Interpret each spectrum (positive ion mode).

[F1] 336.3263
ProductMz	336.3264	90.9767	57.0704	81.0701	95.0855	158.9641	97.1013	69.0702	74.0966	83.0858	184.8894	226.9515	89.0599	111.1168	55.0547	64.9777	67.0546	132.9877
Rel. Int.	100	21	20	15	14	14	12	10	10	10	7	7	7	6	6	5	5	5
ion	C22H42NO+ precursor	-	C4H9+	C6H9+	C7H11+	-	C7H13+	C5H9+	C4H12N+	C6H11+	-	-	-	C8H15+	C4H7+	-	C5H7+	-
Likely formula C22H41NO ([M+H]+, ion C22H42NO+). Estimated probability 0.70. Retention time: 7.2 min.

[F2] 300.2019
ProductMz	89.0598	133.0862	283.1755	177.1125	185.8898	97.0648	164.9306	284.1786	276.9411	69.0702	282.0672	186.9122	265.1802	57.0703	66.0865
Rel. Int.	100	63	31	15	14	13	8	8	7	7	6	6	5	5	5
ion	C4H9O2+	C6H13O3+	C12H27O7+ (NH3 lost)	-	-	C6H9O+	-	-	-	C5H9+	-	-	-	C4H9+	-
[M+NH4]+ of C12H26O7, probably Hexaethylene glycol, OCCOCCOCCOCCOCCOCCO. Likely class: Organooxygen compounds. Estimated probability 0.77. Retention time: 7.2 min.
Structure candidates for C12H26O7 [M+NH4]+, most likely first: Hexaethylene glycol, OCCOCCOCCOCCOCCOCCO, p=77% | none of these, p=23%

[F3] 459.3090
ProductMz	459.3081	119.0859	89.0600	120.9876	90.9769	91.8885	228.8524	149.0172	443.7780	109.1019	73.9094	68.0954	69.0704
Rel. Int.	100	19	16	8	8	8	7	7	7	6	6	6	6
Ion formula probably C26H44NaO5+. A better scan would help confirm this. Retention time: 7.2 min.

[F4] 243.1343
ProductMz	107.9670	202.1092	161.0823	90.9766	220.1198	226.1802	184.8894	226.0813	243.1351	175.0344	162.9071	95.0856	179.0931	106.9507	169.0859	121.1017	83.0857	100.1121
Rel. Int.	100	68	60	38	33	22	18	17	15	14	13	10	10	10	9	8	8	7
Fragments with one fitting formula: 161.0823 C8H9N4+, 121.1017 C9H13+, 100.1121 C6H14N+, 95.0856 C7H11+, 83.0857 C6H11+. Formula: undetermined. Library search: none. Retention time: 7.2 min.

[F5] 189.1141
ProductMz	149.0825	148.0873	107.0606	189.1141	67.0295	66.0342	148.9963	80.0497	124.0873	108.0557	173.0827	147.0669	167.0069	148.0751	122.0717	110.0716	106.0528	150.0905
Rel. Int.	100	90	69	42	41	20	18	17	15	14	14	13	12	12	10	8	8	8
ion	C7H9N4+ (C3H4 lost)	C8H10N3+ (C2H3N lost)	C6H7N2+ (C4H6N2 lost)	C10H13N4+ precursor	C3H3N2+	C4H4N+	-	C5H6N+	C6H10N3+ (C4H3N lost)	C5H6N3+ (C5H7N lost)	C9H9N4+ (CH4 lost)	C7H7N4+ (C3H6 lost)	-	C7H8N4+•	C6H8N3+ (C4H5N lost)	C5H8N3+ (C5H5N lost)	-	-
Ion formula probably C10H13N4+. Estimated probability 0.69. Retention time: 7.3 min.

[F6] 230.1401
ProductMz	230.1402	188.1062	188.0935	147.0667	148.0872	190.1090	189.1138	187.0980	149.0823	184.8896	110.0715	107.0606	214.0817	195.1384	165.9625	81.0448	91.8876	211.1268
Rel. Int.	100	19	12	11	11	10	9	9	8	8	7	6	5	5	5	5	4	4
ion	C12H16N5+ precursor	C10H12N4+•	C9H10N5+ (C3H6 lost)	C7H7N4+ (C5H9N lost)	C8H10N3+ (C4H6N2 lost)	C9H12N5+ (C3H4 lost)	C10H13N4+ (C2H3N lost)	C10H11N4+ (C2H5N lost)	C7H9N4+ (C5H7N lost)	-	C5H8N3+	C6H7N2+	-	-	-	C4H5N2+	-	-
Ion formula probably C12H16N5+. Estimated probability 0.59. Retention time: 7.3 min.

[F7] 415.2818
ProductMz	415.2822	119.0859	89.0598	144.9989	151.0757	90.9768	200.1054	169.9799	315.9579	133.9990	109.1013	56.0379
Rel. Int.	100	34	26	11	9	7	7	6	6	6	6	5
ion	C24H40NaO4+ precursor	C9H11+	-	-	C9H11O2+	-	-	-	-	-	C8H13+	-
Likely formula C24H40O4 ([M+Na]+, ion C24H40NaO4+). Another ion of the same compound would help confirm this. Estimated probability 0.80. Retention time: 7.3 min.

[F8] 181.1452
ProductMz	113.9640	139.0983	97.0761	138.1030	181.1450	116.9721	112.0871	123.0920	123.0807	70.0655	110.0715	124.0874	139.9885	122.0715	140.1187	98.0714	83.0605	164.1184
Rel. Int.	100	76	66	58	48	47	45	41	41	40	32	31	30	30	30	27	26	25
ion	-	C6H11N4+ (C3H6 lost)	C5H9N2+ (C4H8N2 lost)	C7H12N3+ (C2H5N lost)	C9H17N4+ precursor	-	C5H10N3+ (C4H7N lost)	C7H11N2+ (C2H6N2 lost)	-	C4H8N+	C5H8N3+ (C4H9N lost)	C6H10N3+ (C3H7N lost)	-	C6H8N3+ (C3H9N lost)	C7H14N3+ (C2H3N lost)	C4H8N3+ (C5H9N lost)	C4H7N2+ (C5H10N2 lost)	C9H14N3+ (NH3 lost)
Ion formula probably C9H17N4+. This spectrum alone may not be enough to confirm it. Estimated probability 0.81. Retention time: 7.3 min.

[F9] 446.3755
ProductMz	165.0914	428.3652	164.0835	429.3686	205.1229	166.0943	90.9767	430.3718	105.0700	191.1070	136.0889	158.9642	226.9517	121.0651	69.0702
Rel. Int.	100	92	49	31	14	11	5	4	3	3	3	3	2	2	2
Mass differences fit H2O to 428.3652. Tentative formulas, best first: C27H48N3O2+ (score 0.53, explains 71%); C26H53ClNO2+ (score 0.09, explains 71%). The first would be C27H47N3O2 as [M+H]+. If C27H48N3O2+: peaks explained: 428.3652 C27H46N3O+, 205.1229 C13H17O2+, 165.0914 C10H13O2+. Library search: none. Retention time: 7.3 min.

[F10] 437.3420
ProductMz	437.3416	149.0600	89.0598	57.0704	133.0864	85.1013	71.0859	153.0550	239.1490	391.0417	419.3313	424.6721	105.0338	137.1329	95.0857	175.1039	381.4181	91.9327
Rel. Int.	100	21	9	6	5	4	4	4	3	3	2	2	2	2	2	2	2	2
ion	C30H45O2+ precursor	C9H9O2+	-	C4H9+	-	C6H13+	C5H11+	-	-	-	C30H43O+ (H2O lost)	-	C7H5O+	C10H17+	C7H11+	-	-	-
Tentatively 2-phytyl-1,4-naphthoquinone, CC(=CCC1=CC(=O)c2ccccc2C1=O)CCCC(C)CCCC(C)CCCC(C)C or a related isomer (C30H44O2, [M+H]+). Estimated probability 0.66. Retention time: 7.3 min.
Structure candidates for C30H44O2 [M+H]+, most likely first: 2-phytyl-1,4-naphthoquinone, CC(=CCC1=CC(=O)c2ccccc2C1=O)CCCC(C)CCCC(C)CCCC(C)C, p=66% | none of these, p=34%

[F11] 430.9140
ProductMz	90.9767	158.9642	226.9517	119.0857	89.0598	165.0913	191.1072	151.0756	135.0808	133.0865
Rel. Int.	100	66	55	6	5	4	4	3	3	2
Probably not a sample metabolite as such: salt cluster ion, C6H6O12Na7+. Estimated probability 0.84. Retention time: 7.3 min.

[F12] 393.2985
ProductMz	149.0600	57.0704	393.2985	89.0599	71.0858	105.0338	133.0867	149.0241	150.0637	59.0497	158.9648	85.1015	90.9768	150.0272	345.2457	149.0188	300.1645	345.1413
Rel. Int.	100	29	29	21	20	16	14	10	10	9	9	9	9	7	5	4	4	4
ion	-	C4H9+	C22H42NaO4+ precursor	-	C5H11+	C7H5O+	-	-	-	C3H7O+	-	C6H13+	-	-	-	-	-	-
Ion formula probably C22H42NaO4+. A better scan would help confirm this. Estimated probability 0.63. Retention time: 7.3 min.

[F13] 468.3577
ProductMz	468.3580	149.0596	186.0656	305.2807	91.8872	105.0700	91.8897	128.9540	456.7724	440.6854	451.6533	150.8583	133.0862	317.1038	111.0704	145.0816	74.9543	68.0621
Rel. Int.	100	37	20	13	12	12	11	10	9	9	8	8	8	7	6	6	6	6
Fragments with one fitting formula: 133.0862 C6H13O3+, 105.0700 C8H9+. Formula: undetermined. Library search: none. Retention time: 7.3 min.

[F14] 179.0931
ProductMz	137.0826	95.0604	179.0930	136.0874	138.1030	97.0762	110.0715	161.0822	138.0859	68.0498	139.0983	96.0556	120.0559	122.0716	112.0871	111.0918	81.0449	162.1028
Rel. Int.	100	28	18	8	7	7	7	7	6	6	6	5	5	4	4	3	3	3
ion	C6H9N4+ (C2H2O lost)	C5H7N2+ (C3H4N2O lost)	C8H11N4O+ precursor	C7H10N3+ (HNCO lost)	-	C5H9N2+ (C3H2N2O lost)	C5H8N3+ (C3H3NO lost)	C8H9N4+ (H2O lost)	-	C4H6N+	-	C4H6N3+ (C4H5NO lost)	C6H6N3+ (C2H5NO lost)	-	-	-	-	-
Likely formula C8H10N4O ([M+H]+, ion C8H11N4O+). Estimated probability 0.84. Retention time: 7.4 min.

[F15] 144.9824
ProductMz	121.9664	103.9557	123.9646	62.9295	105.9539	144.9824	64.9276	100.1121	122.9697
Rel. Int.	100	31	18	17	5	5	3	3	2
Likely inorganic or metal-containing ion. Estimated probability 0.80. Retention time: 7.4 min.

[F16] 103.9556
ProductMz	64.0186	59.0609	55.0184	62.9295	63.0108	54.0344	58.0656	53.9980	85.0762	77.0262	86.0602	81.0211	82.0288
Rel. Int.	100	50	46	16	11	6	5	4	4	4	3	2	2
Formula: undetermined. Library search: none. Retention time: 7.4 min.

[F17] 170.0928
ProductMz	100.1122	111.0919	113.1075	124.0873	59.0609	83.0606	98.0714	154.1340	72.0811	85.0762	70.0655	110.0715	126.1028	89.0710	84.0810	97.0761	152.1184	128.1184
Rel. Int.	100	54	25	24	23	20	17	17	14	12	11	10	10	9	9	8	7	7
ion	-	C6H11N2+ (CHNO2 lost)	-	C6H10N3+ (CH2O2 lost)	C2H7N2+	C4H7N2+ (C3H5NO2 lost)	C4H8N3+ (C3H4O2 lost)	-	C4H10N+ (C3H2N2O2 lost)	C4H9N2+ (C3H3NO2 lost)	C4H8N+	C5H8N3+ (C2H4O2 lost)	C6H12N3+ (CO2 lost)	C3H9N2O+ (C4H3NO lost)	C5H10N+ (C2H2N2O2 lost)	C5H9N2+ (C2H3NO2 lost)	-	-
Likely formula C7H11N3O2 ([M+H]+, ion C7H12N3O2+). Estimated probability 0.79. Retention time: 7.4 min.
Structure candidates, most likely first: 1-Methyl-L-histidine, Cn1cnc(CC(N)C(=O)O)c1 as [M+H]+, p=6% | 3-methylhistidine, C[n+]1c[nH]cc1CC(N)C(=O)O as [M+H]+, p=6% | 2-(1H-imidazol-5-ylmethylamino)propanoic acid, CC(NCc1cnc[nH]1)C(=O)O as [M+H]+, p=4% | none of these, p=84%

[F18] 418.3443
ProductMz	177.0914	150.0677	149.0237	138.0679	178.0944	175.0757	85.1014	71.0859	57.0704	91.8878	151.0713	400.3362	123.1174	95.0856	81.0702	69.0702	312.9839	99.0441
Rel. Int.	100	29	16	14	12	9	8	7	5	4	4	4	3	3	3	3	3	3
Fragments with one fitting formula: 85.1014 C6H13+, 71.0859 C5H11+. Tentative formulas, best first: C23H49NO3P+ (score 0.26, explains 75%). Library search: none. Retention time: 7.4 min.

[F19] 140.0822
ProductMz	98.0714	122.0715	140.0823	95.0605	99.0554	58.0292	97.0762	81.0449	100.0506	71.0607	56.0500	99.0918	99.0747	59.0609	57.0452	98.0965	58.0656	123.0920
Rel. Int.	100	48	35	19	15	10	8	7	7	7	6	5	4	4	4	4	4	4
ion	C4H8N3+ (C2H2O lost)	C6H8N3+ (H2O lost)	C6H10N3O+ precursor	C5H7N2+ (CH3NO lost)	C4H7N2O+ (C2H3N lost)	C2H4NO+ (C4H6N2 lost)	C5H9N2+ (HNCO lost)	C4H5N2+ (C2H5NO lost)	C3H6N3O+ (C3H4 lost)	C3H7N2+ (C3H3NO lost)	C3H6N+ (C3H4N2O lost)	-	-	C2H7N2+ (C4H3NO lost)	C2H5N2+ (C4H5NO lost)	-	-	-
Likely formula C6H9N3O ([M+H]+, ion C6H10N3O+). Estimated probability 0.85. Retention time: 7.4 min.

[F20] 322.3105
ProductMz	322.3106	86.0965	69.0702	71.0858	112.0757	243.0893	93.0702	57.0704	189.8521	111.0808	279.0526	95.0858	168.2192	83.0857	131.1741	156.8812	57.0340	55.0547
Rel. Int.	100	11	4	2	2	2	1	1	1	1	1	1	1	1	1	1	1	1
ion	C21H40NO+ precursor	C5H12N+	C5H9+	C5H11+	C6H10NO+	-	C7H9+	C4H9+	-	C7H11O+	-	C7H11+	-	C6H11+	-	-	C3H5O+	C4H7+
Ion formula probably C21H40NO+. Estimated probability 0.89. Retention time: 7.4 min.

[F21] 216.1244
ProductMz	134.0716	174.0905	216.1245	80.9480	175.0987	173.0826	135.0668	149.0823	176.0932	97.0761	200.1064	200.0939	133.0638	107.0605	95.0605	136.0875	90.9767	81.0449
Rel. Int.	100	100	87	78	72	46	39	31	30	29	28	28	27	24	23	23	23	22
ion	C7H8N3+ (C4H6N2 lost)	C9H10N4+•	C11H14N5+ precursor	-	C9H11N4+ (C2H3N lost)	C9H9N4+ (C2H5N lost)	C6H7N4+ (C5H7N lost)	C7H9N4+ (C4H5N lost)	-	C5H9N2+	C11H12N4+•	C10H10N5+ (CH4 lost)	C7H7N3+•	C6H7N2+	C5H7N2+	C7H10N3+ (C4H4N2 lost)	-	C4H5N2+
Composition C11H14N5+; not identified further. A better scan would help confirm this. Estimated probability 0.94. Retention time: 7.5 min.

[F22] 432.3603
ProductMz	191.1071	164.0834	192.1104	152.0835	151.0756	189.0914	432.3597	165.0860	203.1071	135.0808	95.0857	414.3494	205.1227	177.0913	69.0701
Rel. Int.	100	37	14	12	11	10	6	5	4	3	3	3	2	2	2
Fragments with one fitting formula: 151.0756 C9H11O2+. Tentative formulas, best first: C24H51NO3P+ (score 0.21, explains 86%). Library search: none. Retention time: 7.6 min.

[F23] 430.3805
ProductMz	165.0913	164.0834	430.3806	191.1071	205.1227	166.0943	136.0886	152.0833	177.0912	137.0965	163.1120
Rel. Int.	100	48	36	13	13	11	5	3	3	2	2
Fragments with one fitting formula: 165.0913 C10H13O2+. Formula: undetermined. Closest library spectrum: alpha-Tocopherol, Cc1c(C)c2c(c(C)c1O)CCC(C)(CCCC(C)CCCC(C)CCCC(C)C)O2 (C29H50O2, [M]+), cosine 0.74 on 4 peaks; too weak to name it. Retention time: 7.6 min.

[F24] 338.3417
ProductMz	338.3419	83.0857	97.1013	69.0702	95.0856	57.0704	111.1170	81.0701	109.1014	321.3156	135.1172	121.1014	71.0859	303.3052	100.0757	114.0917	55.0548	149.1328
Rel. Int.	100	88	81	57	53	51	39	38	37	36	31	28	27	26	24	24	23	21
ion	C22H44NO+ precursor	C6H11+	C7H13+	C5H9+	C7H11+	C4H9+	C8H15+	C6H9+	C8H13+	C22H41O+ (NH3 lost)	C10H15+	C9H13+	C5H11+	C22H39+ (H2O + NH3 lost)	C5H10NO+	C6H12NO+	C4H7+	C11H17+
Likely formula C22H43NO ([M+H]+, ion C22H44NO+). Likely class: Fatty Acyls. Estimated probability 0.94. Retention time: 7.6 min.

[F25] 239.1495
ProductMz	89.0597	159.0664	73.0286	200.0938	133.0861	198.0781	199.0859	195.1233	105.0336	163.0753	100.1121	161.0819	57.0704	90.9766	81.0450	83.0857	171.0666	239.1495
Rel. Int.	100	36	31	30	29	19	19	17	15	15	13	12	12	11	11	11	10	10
ion	C4H9O2+	-	C3H5O2+	-	C6H13O3+	-	-	C8H19O5+ (C2H4O lost)	C7H5O+	-	-	C7H13O4+ (C3H10O2 lost)	C4H9+	-	-	C6H11+	-	C10H23O6+ precursor
[M+H]+ of C10H22O6; best candidate, uncertain: pentaethylene glycol, OCCOCCOCCOCCOCCO. Likely class: Organooxygen compounds. Estimated probability 0.59. Retention time: 7.6 min.
Structure candidates for C10H22O6 [M+H]+, most likely first: pentaethylene glycol, OCCOCCOCCOCCOCCO, p=59% | none of these, p=41%

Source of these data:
Organism or sample type: Homo sapiens
Acquired on: Q Exactive
Study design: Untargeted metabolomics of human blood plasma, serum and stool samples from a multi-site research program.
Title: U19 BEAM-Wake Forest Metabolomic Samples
